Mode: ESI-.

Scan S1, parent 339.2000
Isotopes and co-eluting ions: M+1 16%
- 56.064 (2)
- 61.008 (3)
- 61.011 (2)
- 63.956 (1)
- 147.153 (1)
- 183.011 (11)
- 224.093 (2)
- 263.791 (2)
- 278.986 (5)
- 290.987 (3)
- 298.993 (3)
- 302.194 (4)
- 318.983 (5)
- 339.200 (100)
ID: Likely formula C19H32O3S ([M-H]-, ion C19H31O3S-). Elutes at 851 s.

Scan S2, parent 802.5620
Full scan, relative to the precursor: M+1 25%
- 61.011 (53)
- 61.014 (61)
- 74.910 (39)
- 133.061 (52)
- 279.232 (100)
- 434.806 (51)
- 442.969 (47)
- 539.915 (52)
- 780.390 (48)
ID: Ion formula probably C43H81NO10P-. Much of the strong signal is not assigned to this ion. Elutes at 851 s.

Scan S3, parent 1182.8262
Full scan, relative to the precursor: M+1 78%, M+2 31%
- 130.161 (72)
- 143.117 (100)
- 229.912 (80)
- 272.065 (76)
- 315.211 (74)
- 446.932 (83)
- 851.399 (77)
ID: Ion formula probably C62H108N11O11-. Another ion of the same compound would help confirm this. Elutes at 852 s.

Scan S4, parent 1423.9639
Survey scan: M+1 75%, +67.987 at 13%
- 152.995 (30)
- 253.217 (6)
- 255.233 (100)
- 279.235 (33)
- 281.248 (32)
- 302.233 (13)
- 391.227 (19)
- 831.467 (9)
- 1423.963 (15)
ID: Ion formula probably C79H141O17P2-. This scan alone may not settle the call. Elutes at 854 s.
Peak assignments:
  152.995 C3H6O5P-
  253.217 C16H29O2-
  255.233 C16H31O2-
  279.235 C18H31O2-
  391.227 C19H36O6P-
  1423.963 precursor

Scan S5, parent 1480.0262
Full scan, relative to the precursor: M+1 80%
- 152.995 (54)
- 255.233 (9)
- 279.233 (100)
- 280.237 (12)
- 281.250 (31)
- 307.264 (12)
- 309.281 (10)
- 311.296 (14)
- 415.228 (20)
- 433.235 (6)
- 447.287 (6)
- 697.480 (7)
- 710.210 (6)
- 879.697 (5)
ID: A weak lead: CL 74:6, C83H150O17P2, [M-H]-. This scan alone may not settle the call. Elutes at 855 s.
Peak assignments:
  255.233 C16H31O2-
  279.233 C18H31O2-
  281.250 C18H33O2-
  309.281 C20H37O2-
  311.296 C20H39O2-

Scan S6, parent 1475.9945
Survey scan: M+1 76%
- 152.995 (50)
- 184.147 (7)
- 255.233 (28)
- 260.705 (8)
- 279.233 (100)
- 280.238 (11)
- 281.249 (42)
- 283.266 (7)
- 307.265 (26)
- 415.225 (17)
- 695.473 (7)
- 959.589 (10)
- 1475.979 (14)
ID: Ion formula probably C83H145O17P2-. Elutes at 855 s.
Peak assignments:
  255.233 C16H31O2-
  279.233 C18H31O2-
  281.249 C18H33O2-
  283.266 C18H35O2-
  307.265 C20H35O2-
  415.225 C21H36O6P-

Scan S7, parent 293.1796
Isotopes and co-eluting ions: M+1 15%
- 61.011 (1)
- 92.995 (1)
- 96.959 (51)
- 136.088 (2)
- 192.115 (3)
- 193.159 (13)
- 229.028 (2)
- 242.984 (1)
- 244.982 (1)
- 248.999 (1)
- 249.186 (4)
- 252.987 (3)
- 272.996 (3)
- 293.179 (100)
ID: Likely formula C14H30O4S ([M-H]-, ion C14H29O4S-). Elutes at 858 s.

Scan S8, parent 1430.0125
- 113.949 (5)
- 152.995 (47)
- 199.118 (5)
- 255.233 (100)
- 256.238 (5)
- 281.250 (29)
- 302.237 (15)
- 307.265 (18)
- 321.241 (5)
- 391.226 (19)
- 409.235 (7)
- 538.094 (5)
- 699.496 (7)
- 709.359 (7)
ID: Ion formula probably C79H147O17P2-. This scan alone may not settle the call. Elutes at 864 s.

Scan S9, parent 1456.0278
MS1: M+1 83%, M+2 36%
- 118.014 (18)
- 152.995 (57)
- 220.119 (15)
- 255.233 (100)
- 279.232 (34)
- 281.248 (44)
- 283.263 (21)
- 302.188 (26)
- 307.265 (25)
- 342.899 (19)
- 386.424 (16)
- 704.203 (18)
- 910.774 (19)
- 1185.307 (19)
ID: Ion formula probably C81H149O17P2-. Elutes at 866 s.

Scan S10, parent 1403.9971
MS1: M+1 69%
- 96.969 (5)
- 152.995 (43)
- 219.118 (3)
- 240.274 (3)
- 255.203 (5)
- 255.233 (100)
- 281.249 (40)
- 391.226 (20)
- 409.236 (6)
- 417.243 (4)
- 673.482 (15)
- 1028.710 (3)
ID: Likely formula C77H146O17P2 ([M-H]-, ion C77H145O17P2-). This scan alone may not settle the call. Elutes at 867 s.
Peak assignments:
  255.233 C16H31O2-
  281.249 C18H33O2-
  391.226 C19H36O6P-

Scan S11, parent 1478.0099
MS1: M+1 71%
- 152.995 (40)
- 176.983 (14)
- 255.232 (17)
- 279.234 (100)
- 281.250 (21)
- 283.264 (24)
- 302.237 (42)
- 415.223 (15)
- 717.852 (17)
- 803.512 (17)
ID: Ion formula probably C83H147O17P2-. This scan alone may not settle the call. Elutes at 869 s.

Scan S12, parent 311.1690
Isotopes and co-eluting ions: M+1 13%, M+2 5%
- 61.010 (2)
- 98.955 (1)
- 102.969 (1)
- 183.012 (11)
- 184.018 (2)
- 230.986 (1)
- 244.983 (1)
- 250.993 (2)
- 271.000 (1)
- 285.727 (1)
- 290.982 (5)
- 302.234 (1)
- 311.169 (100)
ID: Ion formula C17H27O3S-; adduct and structure open. Elutes at 871 s.

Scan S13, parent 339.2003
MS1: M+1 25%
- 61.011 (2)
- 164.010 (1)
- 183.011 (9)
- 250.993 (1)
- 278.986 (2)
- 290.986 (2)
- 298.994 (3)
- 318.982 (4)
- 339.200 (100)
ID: Likely formula C19H32O3S ([M-H]-, ion C19H31O3S-). Elutes at 873 s.

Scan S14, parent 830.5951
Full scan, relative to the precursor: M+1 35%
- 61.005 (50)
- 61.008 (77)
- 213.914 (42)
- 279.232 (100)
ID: Ion formula probably C45H85NO10P-. This scan alone may not settle the call. Elutes at 880 s.

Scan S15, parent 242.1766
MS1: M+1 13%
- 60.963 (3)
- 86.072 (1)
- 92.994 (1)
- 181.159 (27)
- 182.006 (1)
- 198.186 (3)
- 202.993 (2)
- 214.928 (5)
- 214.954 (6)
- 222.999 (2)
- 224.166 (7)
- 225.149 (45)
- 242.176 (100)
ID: Likely formula C13H25NO3 ([M-H]-, ion C13H24NO3-). This scan alone may not settle the call. Elutes at 881 s.
Structure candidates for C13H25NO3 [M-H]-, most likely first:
  13-amino-13-oxotridecanoic acid, NC(=O)CCCCCCCCCCCC(=O)O (in silico), p=0.16
  none of these, p=0.84
Peak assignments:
  198.186 C12H24NO- loss of CO2
  224.166 C13H22NO2- loss of H2O
  225.149 C13H21O3- loss of NH3
  242.176 precursor

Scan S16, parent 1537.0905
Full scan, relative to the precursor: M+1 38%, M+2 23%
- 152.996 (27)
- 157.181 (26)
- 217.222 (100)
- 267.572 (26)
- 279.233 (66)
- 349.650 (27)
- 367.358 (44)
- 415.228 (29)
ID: Ion formula probably C87H157O17P2-. What was isolated is the M+1 isotope of that ion. Elutes at 882 s.

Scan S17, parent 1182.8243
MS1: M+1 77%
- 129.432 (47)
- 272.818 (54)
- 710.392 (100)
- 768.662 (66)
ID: Ion formula probably C62H108N11O11-. Another ion of the same compound would help confirm this. Elutes at 885 s.

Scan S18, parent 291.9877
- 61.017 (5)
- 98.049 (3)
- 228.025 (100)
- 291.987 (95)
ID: Ion formula probably C8H4F6NO2S-. Likely class: Benzene and substituted derivatives. Elutes at 888 s.
Structure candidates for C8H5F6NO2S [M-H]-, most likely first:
  3,5-bis(trifluoromethyl)benzenesulfonamide, NS(=O)(=O)c1cc(C(F)(F)F)cc(C(F)(F)F)c1, p=0.12
  1-(sulfinoamino)-3,5-bis(trifluoromethyl)benzene, O=S(O)Nc1cc(C(F)(F)F)cc(C(F)(F)F)c1, p=0.04
  none of these, p=0.84
Peak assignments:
  228.025 C8H4F6N- loss of O2S
  291.987 precursor

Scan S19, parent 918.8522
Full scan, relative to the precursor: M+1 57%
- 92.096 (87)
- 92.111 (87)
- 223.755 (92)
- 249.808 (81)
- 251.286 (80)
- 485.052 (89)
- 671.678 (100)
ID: Ion formula probably C58H112NO6-. This scan alone may not settle the call. Much of the strong signal is not assigned to this ion. Elutes at 888 s.

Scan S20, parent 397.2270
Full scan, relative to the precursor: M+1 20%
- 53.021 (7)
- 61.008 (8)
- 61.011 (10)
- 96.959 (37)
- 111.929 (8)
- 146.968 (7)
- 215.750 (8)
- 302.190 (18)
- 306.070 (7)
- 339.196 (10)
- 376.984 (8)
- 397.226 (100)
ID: Ion formula probably C18H37O7S-. Another ion of the same compound would help confirm this. Elutes at 890 s.

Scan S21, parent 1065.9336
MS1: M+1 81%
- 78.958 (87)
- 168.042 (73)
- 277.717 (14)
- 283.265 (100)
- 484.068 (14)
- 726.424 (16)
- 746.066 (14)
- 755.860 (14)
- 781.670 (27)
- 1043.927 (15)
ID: Ion formula probably C64H126N2O7P-. Another ion of the same compound would help confirm this. Elutes at 893 s.

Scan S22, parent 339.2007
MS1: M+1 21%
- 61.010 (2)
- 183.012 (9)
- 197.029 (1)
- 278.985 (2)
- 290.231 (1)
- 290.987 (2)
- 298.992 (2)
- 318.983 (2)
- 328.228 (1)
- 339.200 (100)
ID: Likely formula C19H32O3S ([M-H]-, ion C19H31O3S-). Elutes at 894 s.

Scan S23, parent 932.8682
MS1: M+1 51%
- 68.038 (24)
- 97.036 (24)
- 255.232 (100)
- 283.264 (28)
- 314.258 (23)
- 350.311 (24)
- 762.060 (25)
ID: Ion formula probably C59H114NO6-. This scan alone may not settle the call. Elutes at 894 s.

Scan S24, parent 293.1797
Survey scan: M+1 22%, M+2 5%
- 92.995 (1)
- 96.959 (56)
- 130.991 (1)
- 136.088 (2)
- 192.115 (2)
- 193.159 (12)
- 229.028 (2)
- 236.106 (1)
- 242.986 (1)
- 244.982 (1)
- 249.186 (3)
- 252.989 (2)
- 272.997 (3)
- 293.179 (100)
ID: Likely formula C14H30O4S ([M-H]-, ion C14H29O4S-). Elutes at 901 s.

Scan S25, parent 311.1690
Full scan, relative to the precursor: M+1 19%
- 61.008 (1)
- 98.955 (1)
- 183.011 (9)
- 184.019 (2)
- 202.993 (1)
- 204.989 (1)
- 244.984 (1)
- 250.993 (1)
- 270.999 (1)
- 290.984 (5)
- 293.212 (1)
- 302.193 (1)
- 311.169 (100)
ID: Ion formula C17H27O3S-; adduct and structure open. Elutes at 904 s.

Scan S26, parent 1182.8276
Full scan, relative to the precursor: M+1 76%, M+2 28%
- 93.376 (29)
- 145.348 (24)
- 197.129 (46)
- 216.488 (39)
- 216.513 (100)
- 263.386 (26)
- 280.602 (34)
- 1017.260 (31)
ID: Ion formula probably C62H108N11O11-. Another ion of the same compound would help confirm this. Much of the strong signal is not assigned to this ion. Elutes at 907 s.

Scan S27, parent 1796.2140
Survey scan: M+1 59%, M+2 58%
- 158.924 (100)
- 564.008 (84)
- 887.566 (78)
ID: Ion formula probably C94H177N2O25P2-. Much of the strong signal is not assigned to this ion. Elutes at 908 s.

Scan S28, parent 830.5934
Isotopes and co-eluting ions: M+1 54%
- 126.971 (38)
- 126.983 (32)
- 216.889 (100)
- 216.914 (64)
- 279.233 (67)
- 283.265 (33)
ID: Ion formula probably C45H85NO10P-. Much of the strong signal is not assigned to this ion. Elutes at 909 s.

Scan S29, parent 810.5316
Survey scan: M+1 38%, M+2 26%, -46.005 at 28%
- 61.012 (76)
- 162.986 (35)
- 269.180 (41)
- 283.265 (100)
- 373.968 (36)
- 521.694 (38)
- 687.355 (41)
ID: Ion formula probably C44H77NO10P-. This scan alone may not settle the call. Much of the strong signal is not assigned to this ion. Elutes at 912 s.

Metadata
Sample origin: Mus musculus
Mass spectrometer: Thermo Q Exactive HF-X Orbitrap
Run details: strain: C57BL/6J; method: reversed phase C18 lipidomics, positive/negative switching; material: liver; extract: water/methanol/MTBE liquid-liquid partition; genotype: wild type; chromatography: Reversed phase; Acquity BEH C18 (100 x 2.1mm, 1.7um)
Data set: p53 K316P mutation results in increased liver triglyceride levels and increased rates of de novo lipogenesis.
